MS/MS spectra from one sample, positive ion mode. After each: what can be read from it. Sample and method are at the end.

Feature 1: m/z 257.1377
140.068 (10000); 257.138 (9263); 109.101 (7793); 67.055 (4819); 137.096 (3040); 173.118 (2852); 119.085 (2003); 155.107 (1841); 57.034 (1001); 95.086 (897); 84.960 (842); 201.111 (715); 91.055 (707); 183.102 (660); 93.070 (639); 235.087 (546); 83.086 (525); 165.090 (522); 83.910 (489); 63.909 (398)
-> Tentative composition C13H21O5+. This ion alone may not settle the call. Retention 197 s.
Peak formulas, by exact mass: 57.034: C3H5O+ | 67.055: C5H7+ | 83.086: C6H11+ | 91.055: C7H7+ | 93.070: C7H9+ | 95.086: C7H11+ | 109.101: C8H13+ | 119.085: C9H11+ | 137.096: C9H13O+ | 155.107: C9H15O2+ | 165.090: C10H13O2+ (loss of C3H8O3) | 173.118: C9H17O3+ (loss of C4H4O2) | 183.102: C10H15O3+ (loss of C3H6O2) | 257.138: C13H21O5+ (precursor)

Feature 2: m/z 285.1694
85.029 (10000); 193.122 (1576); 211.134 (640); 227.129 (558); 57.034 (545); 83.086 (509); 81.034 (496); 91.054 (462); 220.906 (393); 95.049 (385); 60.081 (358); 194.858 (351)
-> Ion formula C15H25O5+; adduct and structure open. This scan alone may not settle the call. Retention 203 s.
Peak formulas, by exact mass: 57.034: C3H5O+ | 81.034: C5H5O+ | 83.086: C6H11+ | 85.029: C4H5O2+ | 91.054: C7H7+ | 193.122: C12H17O2+ (loss of C3H8O3) | 211.134: C12H19O3+ (loss of C3H6O2) | 227.129: C12H19O4+ (loss of C3H6O)
Candidates for C15H24O5 [M+H]+, with the chance of each: O=C(CCCCCCCc1ccco1)OCC(O)CO (in silico), p=0.09 | CCC=CCC1C(=O)CCC1CC(=O)OCC(O)CO, p=0.08 | none of these, p=0.83

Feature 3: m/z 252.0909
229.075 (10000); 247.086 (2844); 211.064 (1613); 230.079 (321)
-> Reads as metal adduct ion. Retention 196 s.

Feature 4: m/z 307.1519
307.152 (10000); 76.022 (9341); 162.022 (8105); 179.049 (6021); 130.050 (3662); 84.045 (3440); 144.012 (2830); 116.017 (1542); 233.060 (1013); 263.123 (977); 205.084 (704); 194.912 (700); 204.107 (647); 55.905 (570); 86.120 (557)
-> Tentative composition C15H24NaO5+. This scan alone may not settle the call. Much of the strong signal is not assigned to this ion. Retention 176 s.

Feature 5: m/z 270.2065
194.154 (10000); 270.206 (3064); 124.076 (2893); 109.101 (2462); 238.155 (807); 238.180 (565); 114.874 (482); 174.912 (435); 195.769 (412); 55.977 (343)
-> Tentative composition C15H28NO3+. Retention 181 s.
Peak formulas, by exact mass: 109.101: C8H13+ | 124.076: C7H10NO+ | 194.154: C12H20NO+ (loss of C3H8O2) | 238.180: C14H24NO2+ (loss of CH4O) | 270.206: C15H28NO3+ (precursor)

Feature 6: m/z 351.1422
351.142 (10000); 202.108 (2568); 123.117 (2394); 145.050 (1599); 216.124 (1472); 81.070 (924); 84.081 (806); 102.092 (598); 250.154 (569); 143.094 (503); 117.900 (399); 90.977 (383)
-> By mass alone: 145.050 C6H9O4+, 123.117 C9H15+, 102.092 C5H12NO+, 84.081 C5H10N+, 81.070 C6H9+. Often a marker: 84.081 (lysine or pipecolate immonium); isomers are possible. No confident formula. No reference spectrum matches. Retention 171 s.

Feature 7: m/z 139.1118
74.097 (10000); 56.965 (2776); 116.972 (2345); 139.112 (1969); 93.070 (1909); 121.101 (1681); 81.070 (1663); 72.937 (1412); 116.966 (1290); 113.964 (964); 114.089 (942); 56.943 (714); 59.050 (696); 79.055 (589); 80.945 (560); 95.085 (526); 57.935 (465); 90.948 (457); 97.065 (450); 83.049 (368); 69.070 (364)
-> Ion formula C9H15O+; adduct and structure open. Much of the strong signal is not assigned to this ion. Retention 195 s.

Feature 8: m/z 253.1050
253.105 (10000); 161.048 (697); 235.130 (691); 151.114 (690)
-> Tentative composition C11H18NaO5+. This scan alone may not settle the call. Retention 190 s.

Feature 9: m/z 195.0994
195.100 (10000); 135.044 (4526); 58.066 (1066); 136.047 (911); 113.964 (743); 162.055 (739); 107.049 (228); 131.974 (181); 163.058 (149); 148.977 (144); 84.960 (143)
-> By mass alone: 58.066 C3H8N+. No confident formula. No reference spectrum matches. Retention 195 s.

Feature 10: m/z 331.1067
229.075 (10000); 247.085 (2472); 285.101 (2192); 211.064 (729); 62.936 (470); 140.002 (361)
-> Precursor loses CH2O2 to 285.101. Tentative formulas, best first: C11H25O7P2+ 0.22; C16H21NaO4P+ 0.14. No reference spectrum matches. Retention 199 s.

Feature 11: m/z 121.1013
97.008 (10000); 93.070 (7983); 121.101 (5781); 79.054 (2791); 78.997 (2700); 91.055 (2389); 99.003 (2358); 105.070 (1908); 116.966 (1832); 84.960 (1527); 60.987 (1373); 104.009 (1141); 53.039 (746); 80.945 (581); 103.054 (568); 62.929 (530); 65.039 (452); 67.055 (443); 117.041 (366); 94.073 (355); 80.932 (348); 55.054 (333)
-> Ion formula C9H13+; adduct and structure open. Retention 197 s.

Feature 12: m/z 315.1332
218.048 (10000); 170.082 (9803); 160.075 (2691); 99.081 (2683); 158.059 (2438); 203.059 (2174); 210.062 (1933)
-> By mass alone: 170.082 C8H12NO3+, 160.075 C10H10NO+, 99.081 C6H11O+. Tentative formulas, best first: C17H19N2O4+ 0.44. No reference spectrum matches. Retention 171 s.

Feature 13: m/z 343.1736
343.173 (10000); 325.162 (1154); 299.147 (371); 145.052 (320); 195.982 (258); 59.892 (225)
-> Precursor loses H2O to 325.162. Tentative formulas, best first: C15H28NaO7+ 0.20. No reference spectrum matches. Retention 172 s.

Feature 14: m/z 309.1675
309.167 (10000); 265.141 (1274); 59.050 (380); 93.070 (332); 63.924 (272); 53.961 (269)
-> Tentative composition C15H26NaO5+. Retention 206 s.
Peak formulas, by exact mass: 59.050: C3H7O+ | 93.070: C7H9+ | 265.141: C13H22NaO4+ (loss of C2H4O) | 309.167: C15H26NaO5+ (precursor)

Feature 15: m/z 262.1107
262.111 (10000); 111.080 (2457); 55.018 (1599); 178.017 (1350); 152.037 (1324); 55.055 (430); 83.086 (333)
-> Tentative composition C11H20NO4S+. This ion alone may not settle the call. Retention 201 s.
Peak formulas, by exact mass: 55.018: C3H3O+ | 55.055: C4H7+ | 83.086: C6H11+ | 111.080: C7H11O+ | 152.037: C4H10NO3S+ | 178.017: C5H8NO4S+ (loss of C6H12) | 262.111: C11H20NO4S+ (precursor)

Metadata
Species: Mus musculus
MS platform: Q Exactive
Preparation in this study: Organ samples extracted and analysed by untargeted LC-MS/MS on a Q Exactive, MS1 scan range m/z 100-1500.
Sex: female
Material: lung
Dataset: ABX 3D Mouse Plates 22-28
